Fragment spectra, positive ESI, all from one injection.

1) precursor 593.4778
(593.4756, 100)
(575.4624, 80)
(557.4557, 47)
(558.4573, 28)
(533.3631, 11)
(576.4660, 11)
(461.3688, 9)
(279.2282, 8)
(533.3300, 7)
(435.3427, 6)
Ion formula C36H65O6+; adduct and structure open. This scan alone may not settle the call. Observed at 117 s.

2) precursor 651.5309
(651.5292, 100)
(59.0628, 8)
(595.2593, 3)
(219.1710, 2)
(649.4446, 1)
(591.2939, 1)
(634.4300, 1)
Ion formula C38H71N2O6+; adduct and structure open. Another ion of the same compound would help confirm this. Observed at 118 s.

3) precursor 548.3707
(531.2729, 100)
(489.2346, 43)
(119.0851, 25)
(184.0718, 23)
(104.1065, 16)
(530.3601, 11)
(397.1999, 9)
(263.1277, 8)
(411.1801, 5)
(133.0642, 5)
Ion formula C28H55NO7P+; adduct and structure open. Observed at 121 s.

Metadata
Method: positive mode QTOF
Run type: pooled QC
Data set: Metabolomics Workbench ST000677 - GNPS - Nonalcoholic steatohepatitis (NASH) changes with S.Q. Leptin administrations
